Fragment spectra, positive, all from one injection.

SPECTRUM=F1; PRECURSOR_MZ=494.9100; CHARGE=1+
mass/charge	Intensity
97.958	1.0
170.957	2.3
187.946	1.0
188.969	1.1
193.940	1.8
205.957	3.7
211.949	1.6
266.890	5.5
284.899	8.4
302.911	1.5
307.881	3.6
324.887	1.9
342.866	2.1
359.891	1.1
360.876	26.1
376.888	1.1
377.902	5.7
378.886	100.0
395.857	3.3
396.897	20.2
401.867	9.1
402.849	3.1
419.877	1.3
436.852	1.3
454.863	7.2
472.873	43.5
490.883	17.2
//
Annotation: Reads as inorganic or metal-containing ion. Retention time: 6.4 min.

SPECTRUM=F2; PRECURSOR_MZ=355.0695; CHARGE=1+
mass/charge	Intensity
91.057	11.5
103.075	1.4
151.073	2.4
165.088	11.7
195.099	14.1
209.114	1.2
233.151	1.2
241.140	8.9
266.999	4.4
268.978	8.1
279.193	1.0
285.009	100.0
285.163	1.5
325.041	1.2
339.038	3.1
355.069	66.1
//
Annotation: Reads as siloxane background ion. Retention time: 6.5 min.

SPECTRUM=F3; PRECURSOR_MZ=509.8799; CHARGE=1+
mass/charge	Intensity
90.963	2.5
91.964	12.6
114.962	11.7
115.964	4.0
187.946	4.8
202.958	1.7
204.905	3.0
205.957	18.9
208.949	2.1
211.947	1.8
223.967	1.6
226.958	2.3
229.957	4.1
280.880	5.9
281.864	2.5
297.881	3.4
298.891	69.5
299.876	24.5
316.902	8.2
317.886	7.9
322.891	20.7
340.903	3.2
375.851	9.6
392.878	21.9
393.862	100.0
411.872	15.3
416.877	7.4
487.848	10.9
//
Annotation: Reads as inorganic or metal-containing ion. Retention time: 6.6 min.

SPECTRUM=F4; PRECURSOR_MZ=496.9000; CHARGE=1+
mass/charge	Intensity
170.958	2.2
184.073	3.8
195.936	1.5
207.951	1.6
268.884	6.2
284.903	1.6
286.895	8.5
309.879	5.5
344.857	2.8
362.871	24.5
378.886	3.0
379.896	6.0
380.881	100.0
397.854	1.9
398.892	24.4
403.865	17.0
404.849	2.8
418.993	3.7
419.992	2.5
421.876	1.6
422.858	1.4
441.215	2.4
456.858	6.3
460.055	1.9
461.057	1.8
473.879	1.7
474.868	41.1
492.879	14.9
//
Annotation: Reads as inorganic or metal-containing ion. Retention time: 6.7 min.

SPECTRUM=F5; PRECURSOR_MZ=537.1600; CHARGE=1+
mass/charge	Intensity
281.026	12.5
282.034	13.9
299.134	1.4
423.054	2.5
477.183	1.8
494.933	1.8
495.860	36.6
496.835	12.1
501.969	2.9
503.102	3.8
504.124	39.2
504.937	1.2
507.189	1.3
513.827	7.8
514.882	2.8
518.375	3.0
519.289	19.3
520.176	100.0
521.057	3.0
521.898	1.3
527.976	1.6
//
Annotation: Reads as siloxane background ion. A better scan would help confirm this. Retention time: 6.7 min.

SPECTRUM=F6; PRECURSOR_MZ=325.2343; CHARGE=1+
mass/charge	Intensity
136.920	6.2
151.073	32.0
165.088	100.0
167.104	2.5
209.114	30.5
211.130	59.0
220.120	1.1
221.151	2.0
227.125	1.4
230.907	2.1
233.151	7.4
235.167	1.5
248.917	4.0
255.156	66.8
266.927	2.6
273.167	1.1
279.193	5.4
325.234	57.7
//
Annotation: Ranked ion formulas (unconfirmed): C17H34NaO4+, score 0.15. Retention time: 6.8 min.

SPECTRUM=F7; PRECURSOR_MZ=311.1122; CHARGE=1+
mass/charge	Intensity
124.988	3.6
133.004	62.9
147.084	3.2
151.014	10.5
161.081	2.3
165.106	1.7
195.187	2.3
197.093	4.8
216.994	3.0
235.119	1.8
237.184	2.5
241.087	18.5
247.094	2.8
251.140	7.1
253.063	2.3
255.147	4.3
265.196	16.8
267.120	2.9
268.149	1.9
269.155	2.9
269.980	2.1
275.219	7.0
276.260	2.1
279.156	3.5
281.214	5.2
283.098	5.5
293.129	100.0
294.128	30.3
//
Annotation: Tentative composition C16H15N4O3+. A better scan would help confirm this. Some main peaks are unassigned, so the spectrum may be mixed. Retention time: 7.0 min.

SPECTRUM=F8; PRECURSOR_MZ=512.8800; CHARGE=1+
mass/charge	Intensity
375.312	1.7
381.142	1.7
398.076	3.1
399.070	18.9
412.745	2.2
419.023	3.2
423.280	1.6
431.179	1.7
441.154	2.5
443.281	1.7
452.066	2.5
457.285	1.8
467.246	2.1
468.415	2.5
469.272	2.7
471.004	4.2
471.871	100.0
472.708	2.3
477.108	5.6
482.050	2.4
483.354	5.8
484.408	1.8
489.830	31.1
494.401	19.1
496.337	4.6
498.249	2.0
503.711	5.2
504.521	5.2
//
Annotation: Reads as inorganic or metal-containing ion. A better scan would help confirm this. Retention time: 7.0 min.

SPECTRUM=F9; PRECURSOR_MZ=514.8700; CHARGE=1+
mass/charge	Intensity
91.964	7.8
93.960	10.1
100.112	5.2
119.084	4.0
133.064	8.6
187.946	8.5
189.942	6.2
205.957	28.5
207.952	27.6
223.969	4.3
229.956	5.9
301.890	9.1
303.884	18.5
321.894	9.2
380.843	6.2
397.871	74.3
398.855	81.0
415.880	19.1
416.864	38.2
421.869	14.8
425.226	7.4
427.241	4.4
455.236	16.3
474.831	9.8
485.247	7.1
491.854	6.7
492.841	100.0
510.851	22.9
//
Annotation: Reads as inorganic or metal-containing ion. Retention time: 7.0 min.

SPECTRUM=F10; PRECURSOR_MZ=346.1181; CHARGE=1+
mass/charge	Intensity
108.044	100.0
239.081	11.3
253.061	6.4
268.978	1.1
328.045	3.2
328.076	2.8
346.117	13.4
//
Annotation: Ranked ion formulas (unconfirmed): C20H16N3O3+, score 0.77. Under C20H16N3O3+: peaks explained: 253.061 C14H9N2O3+, 239.081 C14H11N2O2+, 108.044 C6H6NO+. Retention time: 7.1 min.

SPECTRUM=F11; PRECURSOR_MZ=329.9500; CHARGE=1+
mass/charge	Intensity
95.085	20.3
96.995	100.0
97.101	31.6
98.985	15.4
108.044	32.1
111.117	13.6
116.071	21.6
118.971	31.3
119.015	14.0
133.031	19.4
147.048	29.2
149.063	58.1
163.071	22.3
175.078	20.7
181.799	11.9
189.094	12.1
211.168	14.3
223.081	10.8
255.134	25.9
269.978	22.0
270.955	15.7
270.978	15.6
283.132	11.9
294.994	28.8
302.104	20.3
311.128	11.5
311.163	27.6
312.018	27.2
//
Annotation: Low-mass fragments fit 116.071 C5H10NO2+, 111.117 C8H15+, 108.044 C6H6NO+, 97.101 C7H13+, 95.085 C7H11+. Retention time: 7.1 min.

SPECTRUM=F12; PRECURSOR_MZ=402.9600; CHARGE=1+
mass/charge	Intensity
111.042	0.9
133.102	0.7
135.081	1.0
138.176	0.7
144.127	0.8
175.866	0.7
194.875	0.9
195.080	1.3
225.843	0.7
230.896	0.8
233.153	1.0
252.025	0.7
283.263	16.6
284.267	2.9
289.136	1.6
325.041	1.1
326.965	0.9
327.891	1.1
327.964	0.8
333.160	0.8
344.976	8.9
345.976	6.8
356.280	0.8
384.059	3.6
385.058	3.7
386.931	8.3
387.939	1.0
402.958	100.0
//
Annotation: Reads as inorganic or metal-containing ion. A better scan would help confirm this. Retention time: 7.2 min.

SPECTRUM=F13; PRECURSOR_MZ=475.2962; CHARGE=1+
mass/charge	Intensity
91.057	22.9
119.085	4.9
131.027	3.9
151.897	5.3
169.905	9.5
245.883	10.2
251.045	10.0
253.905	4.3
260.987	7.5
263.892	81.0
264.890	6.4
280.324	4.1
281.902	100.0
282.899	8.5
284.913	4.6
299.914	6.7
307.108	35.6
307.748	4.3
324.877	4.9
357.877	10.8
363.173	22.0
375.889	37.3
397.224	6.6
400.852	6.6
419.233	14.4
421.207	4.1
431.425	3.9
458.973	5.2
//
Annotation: Tentative composition C28H44O4P+. Some main peaks are unassigned, so the spectrum may be mixed. Retention time: 7.3 min.

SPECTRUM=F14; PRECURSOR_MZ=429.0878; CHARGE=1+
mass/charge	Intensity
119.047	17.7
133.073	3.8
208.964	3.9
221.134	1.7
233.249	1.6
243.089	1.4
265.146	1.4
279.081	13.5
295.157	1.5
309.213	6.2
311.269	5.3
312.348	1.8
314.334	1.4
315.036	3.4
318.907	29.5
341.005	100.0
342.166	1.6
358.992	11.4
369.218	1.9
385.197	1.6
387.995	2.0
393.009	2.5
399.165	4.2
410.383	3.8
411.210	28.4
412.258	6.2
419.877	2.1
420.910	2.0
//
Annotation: Reads as siloxane background ion. A better scan would help confirm this. Retention time: 7.4 min.

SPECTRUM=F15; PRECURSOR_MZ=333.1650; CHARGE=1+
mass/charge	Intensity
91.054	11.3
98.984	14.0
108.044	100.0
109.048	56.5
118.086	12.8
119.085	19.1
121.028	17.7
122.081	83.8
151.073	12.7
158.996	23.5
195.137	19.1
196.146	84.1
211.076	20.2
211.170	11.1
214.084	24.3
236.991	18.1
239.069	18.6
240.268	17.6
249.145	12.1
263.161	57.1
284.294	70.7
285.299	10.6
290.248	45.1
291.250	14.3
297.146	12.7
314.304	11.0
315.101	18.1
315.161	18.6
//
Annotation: Low-mass fragments fit 122.081 C4H12NO3+, 119.085 C9H11+, 118.086 C5H12NO2+, 108.044 C6H6NO+, 91.054 C7H7+. Retention time: 7.4 min.

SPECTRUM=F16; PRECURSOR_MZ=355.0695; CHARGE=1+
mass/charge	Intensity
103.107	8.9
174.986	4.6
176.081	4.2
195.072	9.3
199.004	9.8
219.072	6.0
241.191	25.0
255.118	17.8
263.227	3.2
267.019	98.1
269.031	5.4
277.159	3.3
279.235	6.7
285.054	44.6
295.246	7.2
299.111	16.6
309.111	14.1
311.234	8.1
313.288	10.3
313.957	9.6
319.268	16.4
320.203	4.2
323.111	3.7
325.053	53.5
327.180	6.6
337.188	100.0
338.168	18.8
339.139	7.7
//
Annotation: Reads as siloxane background ion. A better scan would help confirm this. Retention time: 7.5 min.

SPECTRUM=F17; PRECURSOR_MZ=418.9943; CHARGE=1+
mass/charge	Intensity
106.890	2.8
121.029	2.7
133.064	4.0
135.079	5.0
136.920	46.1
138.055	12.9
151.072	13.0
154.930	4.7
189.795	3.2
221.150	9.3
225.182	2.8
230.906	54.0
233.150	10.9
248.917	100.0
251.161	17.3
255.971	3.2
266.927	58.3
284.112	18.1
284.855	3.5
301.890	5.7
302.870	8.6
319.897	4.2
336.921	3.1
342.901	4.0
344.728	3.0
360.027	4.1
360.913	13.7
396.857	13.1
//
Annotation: Reads as inorganic or metal-containing ion. Retention time: 7.5 min.

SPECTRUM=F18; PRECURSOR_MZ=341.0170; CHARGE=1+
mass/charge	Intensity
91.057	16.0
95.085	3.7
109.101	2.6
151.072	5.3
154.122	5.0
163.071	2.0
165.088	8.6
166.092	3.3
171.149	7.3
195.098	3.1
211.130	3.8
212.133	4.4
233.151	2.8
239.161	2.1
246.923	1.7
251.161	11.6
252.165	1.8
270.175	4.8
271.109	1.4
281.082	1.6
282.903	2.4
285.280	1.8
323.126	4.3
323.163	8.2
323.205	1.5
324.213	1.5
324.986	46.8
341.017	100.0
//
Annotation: Low-mass fragments fit 109.101 C8H13+, 95.085 C7H11+. Retention time: 7.5 min.

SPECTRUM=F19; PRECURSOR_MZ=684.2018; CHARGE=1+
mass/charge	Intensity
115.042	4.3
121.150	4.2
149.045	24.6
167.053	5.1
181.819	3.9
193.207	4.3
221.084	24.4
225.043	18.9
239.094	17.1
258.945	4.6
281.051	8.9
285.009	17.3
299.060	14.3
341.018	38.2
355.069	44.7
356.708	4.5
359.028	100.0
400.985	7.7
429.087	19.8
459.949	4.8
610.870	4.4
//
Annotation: Reads as siloxane background ion. Retention time: 7.5 min.

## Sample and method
Organism or sample type: Homo sapiens
Mass spectrometer: LTQ Orbitrap Velos
Preparation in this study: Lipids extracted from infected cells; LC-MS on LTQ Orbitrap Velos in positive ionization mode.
Run details: strain: 2B4; material: cells; method: lipidomics, positive ionization, LTQ Orbitrap Velos; treatment: mock infection; dose: MOI 5; time: 60 h post-infection
Project: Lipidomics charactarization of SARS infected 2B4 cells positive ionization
